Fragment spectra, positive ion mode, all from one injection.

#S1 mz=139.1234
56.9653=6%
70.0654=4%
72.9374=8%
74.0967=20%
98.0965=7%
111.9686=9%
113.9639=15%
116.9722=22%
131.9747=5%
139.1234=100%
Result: Best ion formula, uncertain: C8H15N2+. This spectrum alone may not be enough to confirm it. RT = 5.0 min

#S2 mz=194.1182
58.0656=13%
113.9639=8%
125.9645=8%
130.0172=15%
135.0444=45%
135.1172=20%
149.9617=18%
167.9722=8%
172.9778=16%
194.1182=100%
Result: Best ion formula, uncertain: C11H16NO2+. A better scan would help confirm this. RT = 5.0 min

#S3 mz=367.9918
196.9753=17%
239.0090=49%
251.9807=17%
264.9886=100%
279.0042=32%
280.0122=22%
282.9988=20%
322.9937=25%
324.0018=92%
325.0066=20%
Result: Reads as metal adduct ion. A better scan would help confirm this. Confidence 0.77. RT = 5.0 min

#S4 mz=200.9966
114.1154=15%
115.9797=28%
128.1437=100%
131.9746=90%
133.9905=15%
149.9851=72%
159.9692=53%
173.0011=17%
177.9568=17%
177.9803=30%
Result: Reads as inorganic or metal-containing ion. Confidence 0.80. RT = 5.0 min

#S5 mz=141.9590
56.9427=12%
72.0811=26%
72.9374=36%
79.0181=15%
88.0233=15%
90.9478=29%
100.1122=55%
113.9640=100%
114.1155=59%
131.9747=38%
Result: Reads as inorganic or metal-containing ion. A better scan would help confirm this. Confidence 0.78. RT = 5.0 min

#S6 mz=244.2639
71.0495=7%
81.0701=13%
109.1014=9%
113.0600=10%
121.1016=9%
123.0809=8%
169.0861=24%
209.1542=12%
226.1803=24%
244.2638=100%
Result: Best ion formula, uncertain: C15H34NO+. RT = 5.0 min

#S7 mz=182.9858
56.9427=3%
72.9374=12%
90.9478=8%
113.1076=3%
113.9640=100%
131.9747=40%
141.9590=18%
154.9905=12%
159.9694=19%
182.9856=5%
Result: Reads as inorganic or metal-containing ion. Confidence 0.80. RT = 5.1 min

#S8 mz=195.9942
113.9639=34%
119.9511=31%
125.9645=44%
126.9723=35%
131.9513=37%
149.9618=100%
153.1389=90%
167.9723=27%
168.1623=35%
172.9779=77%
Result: Reads as inorganic or metal-containing ion. Confidence 0.80. RT = 5.1 min

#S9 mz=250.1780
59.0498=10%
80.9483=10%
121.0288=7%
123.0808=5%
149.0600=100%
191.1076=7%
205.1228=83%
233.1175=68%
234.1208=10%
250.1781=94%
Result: Composition C13H25NNaO2+; not identified further. This ion alone may not settle the call. Much of the strong signal is not assigned to this ion. RT = 5.1 min

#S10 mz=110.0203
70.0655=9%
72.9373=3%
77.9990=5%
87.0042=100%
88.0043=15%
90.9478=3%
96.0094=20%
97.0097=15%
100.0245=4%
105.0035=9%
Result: Reads as magnesium adduct ion (MgC2H4N3O+). Confidence 0.92. RT = 5.1 min

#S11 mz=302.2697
70.0656=11% = C4H8N+
73.0288=12% = C3H5O2+
88.0759=9% = C4H10NO+
90.9767=25%
99.0442=10% = C5H7O2+
112.0998=34%
123.0807=11% = C8H11O+
230.2482=13% = C14H32NO+
256.2641=23% = C16H34NO+
302.2692=100% = C17H36NO3+ (precursor)
Result: Best ion formula, uncertain: C17H36NO3+. A better scan would help confirm this. Confidence 0.78. RT = 5.1 min

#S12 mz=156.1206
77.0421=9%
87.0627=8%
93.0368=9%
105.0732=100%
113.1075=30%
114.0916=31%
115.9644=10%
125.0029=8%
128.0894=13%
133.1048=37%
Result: Precursor loses C2H4 to 128.0894. RT = 5.1 min

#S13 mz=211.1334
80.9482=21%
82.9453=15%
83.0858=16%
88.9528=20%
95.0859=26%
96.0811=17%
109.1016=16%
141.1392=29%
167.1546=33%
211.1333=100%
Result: Low-mass fragments fit 141.1392 C8H17N2+, 109.1016 C8H13+, 95.0859 C7H11+, 83.0858 C6H11+. RT = 5.1 min

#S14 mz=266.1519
57.0704=12% = C4H9+
59.0497=100% = C3H7O+
83.0856=7% = C6H11+
90.9767=14%
105.0367=7%
115.1122=14% = C7H15O+
123.0807=13% = C8H11O+
153.1963=7%
169.0862=9%
173.1544=13% = C10H21O2+
Result: Best ion formula, uncertain: C13H25KNO2+. This ion alone may not settle the call. Confidence 0.52. RT = 5.1 min

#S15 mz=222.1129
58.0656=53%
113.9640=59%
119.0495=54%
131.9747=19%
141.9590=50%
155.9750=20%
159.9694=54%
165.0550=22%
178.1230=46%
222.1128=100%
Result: Best ion formula, uncertain: C12H16NO3+. RT = 5.1 min

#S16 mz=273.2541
88.0758=50% = C4H10NO+
90.9768=62%
99.0806=71% = C6H11O+
106.0864=53% = C4H12NO2+
109.1015=34% = C8H13+
121.1015=83% = C9H13+
175.1486=39%
193.1596=36%
228.1961=100% = C13H26NO2+
256.2639=54%
Result: Best ion formula, uncertain: C15H33N2O2+. This spectrum alone may not be enough to confirm it. Confidence 0.70. RT = 5.1 min

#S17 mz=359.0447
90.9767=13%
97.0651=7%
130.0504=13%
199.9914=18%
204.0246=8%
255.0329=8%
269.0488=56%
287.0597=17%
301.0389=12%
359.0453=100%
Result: Low-mass fragments fit 130.0504 C5H8NO3+, 97.0651 C6H9O+. Candidate ion formulas, none certain: C9H12N4NaO10+ (79% of fragment height). RT = 5.2 min

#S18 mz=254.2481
55.0548=11% = C4H7+
57.0704=11% = C4H9+
60.0449=24% = C2H6NO+
69.0702=40% = C5H9+
83.0858=36% = C6H11+
97.1014=20% = C7H13+
111.1169=11% = C8H15+
212.2378=47% = C14H30N+
237.1490=16%
254.2481=100% = C16H32NO+ (precursor)
Result: C16H32NO+; most likely C16H31NO as [M+H]+. No structure assigned. Confidence 0.79. RT = 5.2 min

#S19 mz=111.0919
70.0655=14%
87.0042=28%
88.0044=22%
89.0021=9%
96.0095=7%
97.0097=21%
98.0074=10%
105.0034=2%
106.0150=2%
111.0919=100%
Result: Best ion formula, uncertain: C6H11N2+. This spectrum alone may not be enough to confirm it. RT = 5.2 min

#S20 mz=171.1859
72.0811=14% = C4H10N+
86.0966=5% = C5H12N+
88.9527=7%
89.0710=6%
100.1122=100% = C6H14N+
101.1156=6%
113.1076=17% = C6H13N2+
142.1468=66%
143.1501=7%
171.1859=17% = C10H23N2+ (precursor)
Result: C10H23N2+; most likely C10H22N2 as [M+H]+. No structure assigned. Confidence 0.89. RT = 5.2 min.
Candidates for C10H22N2 [M+H]+, with the chance of each: N,N,N',N'-tetraethylethene-1,2-diamine, CCN(C=CN(CC)CC)CC, p=0.16; other, p=0.84

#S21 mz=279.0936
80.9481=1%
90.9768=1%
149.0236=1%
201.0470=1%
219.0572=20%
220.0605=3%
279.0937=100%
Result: Best ion formula, uncertain: C18H16OP+. RT = 5.2 min

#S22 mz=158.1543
57.0704=8% = C4H9+
72.0811=9% = C4H10N+
90.9767=8%
98.0966=4% = C6H12N+
102.0916=38% = C5H12NO+
113.9639=6%
114.0917=2% = C6H12NO+
131.9747=4%
141.1391=2%
158.1542=100% = C9H20NO+ (precursor)
Result: C9H20NO+; most likely C9H19NO as [M+H]+. No structure assigned. Confidence 0.90. RT = 5.3 min.
Candidates for C9H19NO [M+H]+, with the chance of each: N-(2-methylpropyl)pentanamide, CCCCC(=O)NCC(C)C, p=0.11; 3-methyl-N-(2-methylpropyl)butanamide, CC(C)CNC(=O)CC(C)C, p=0.08; N,N-dibutylformamide, CCCCN(C=O)CCCC, p=0.04; other, p=0.77

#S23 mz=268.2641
55.0547=26% = C4H7+
57.0704=25% = C4H9+
60.0449=25% = C2H6NO+
69.0702=63% = C5H9+
73.0399=22%
83.0858=63% = C6H11+
97.1014=39% = C7H13+
111.1172=22% = C8H15+
226.2532=43% = C15H32N+
268.2639=100% = C17H34NO+ (precursor)
Result: Composition C17H34NO+; not identified further. A better scan would help confirm this. Confidence 0.98. RT = 5.3 min.
Candidates for C17H33NO [M+H]+, with the chance of each: N-[(E)-pentadec-2-enyl]acetamide, CCCCCCCCCCCCC=CCNC(C)=O, p=0.11; other, p=0.89

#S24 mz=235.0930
56.0500=17% = C3H6N+
90.9768=7%
102.0551=100% = C4H8NO2+
132.0659=23% = C5H10NO3+
160.0607=42% = C6H10NO4+
161.0641=5%
172.9779=14%
189.0876=23% = C7H13N2O4+
217.0823=11% = C8H13N2O5+
235.0927=35% = C8H15N2O6+ (precursor)
Result: Tentatively Ethylenediaminetriacetic acid, O=C(O)CNCCN(CC(=O)O)CC(=O)O (C8H14N2O6, [M+H]+). Class: Carboxylic acids and derivatives. Confidence 0.70. RT = 5.3 min.
Candidates for C8H14N2O6 [M+H]+, with the chance of each: Ethylenediaminetriacetic acid, O=C(O)CNCCN(CC(=O)O)CC(=O)O, p=0.70; other, p=0.30

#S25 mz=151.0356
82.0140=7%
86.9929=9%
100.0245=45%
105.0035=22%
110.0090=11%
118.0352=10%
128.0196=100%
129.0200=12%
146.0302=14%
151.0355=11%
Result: Reads as magnesium adduct ion (MgC5H7N2O2+). Confidence 0.79. RT = 5.3 min

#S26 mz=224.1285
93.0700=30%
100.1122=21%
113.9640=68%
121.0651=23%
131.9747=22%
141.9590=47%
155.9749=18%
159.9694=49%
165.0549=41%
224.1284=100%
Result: Best ion formula, uncertain: C12H18NO3+. This spectrum alone may not be enough to confirm it. Much of the strong signal is not assigned to this ion. RT = 5.3 min

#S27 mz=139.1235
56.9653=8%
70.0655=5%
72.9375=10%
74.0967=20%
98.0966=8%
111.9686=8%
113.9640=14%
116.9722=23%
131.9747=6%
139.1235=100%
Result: Best ion formula, uncertain: C8H15N2+. This spectrum alone may not be enough to confirm it. RT = 5.3 min

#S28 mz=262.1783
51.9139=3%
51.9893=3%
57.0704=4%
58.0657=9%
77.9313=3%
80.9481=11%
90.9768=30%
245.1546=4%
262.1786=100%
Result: Reads as inorganic or metal-containing ion. A better scan would help confirm this. Confidence 0.78. RT = 5.3 min

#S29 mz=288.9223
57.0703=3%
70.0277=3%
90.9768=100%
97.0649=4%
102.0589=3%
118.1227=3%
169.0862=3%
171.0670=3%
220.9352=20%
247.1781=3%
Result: Reads as inorganic or metal-containing ion. Confidence 0.80. RT = 5.3 min

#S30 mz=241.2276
69.0703=25% = C5H9+
73.0400=76% = C2H5N2O+
83.0858=22% = C6H11+
100.1122=17% = C6H14N+
113.0599=15%
131.9746=21%
159.9694=39%
177.9802=22%
198.2225=25% = C13H28N+
241.2274=100% = C14H29N2O+ (precursor)
Result: C14H29N2O+; most likely C14H28N2O as [M+H]+. No structure assigned. A better scan would help confirm this. Confidence 0.84. RT = 5.4 min.
Candidates for C14H28N2O [M+H]+, with the chance of each: 4-undecylimidazolidin-2-one, CCCCCCCCCCCC1CNC(=O)N1, p=0.07; 5,5-dipentyl-1,3-diazinan-2-one, CCCCCC1(CCCCC)CNC(=O)NC1, p=0.06; 4,5,6-tri(propan-2-yl)-1,3-diazepan-2-one, CC(C)C1CNC(=O)NC(C(C)C)C1C(C)C, p=0.03; CCCCCC1(CCCCC)CCNC(=O)N1 (in silico), p=0.03; other, p=0.81

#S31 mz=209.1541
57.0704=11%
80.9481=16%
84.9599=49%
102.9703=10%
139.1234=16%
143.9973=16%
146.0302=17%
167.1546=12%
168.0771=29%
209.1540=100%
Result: Composition C13H21O2+; not identified further. A better scan would help confirm this. Much of the strong signal is not assigned to this ion. RT = 5.4 min

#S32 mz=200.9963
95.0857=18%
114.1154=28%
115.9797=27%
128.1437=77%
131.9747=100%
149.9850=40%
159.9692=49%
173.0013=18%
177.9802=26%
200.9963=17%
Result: Reads as inorganic or metal-containing ion. Confidence 0.80. RT = 5.4 min

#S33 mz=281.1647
119.0494=8% = C8H7O+
146.0605=15% = C9H8NO+
147.0684=12% = C9H9NO+•
188.1078=12% = C12H14NO+
189.1151=7% = C12H15NO+•
225.1025=66% = C14H13N2O+
226.1058=11%
238.1105=20% = C15H14N2O+•
239.1184=38% = C15H15N2O+
281.1651=100% = C18H21N2O+ (precursor)
Result: Best ion formula, uncertain: C18H21N2O+. Confidence 0.73. RT = 5.4 min

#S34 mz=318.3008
69.0703=17% = C5H9+
95.0493=24% = C6H7O+
95.0857=15% = C7H11+
97.0650=51% = C6H9O+
99.0442=17% = C5H7O2+
101.0599=22% = C5H9O2+
113.0600=31% = C6H9O2+
123.0808=16% = C8H11O+
270.2791=33% = C17H36NO+
318.3006=100% = C18H40NO3+ (precursor)
Result: Best ion formula, uncertain: C18H40NO3+. Confidence 0.77. RT = 5.4 min

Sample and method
Organism or sample type: Rattus norvegicus
Instrument: Q Exactive
Sex: male
Title: Nicotine Feeding Response Metabolomics
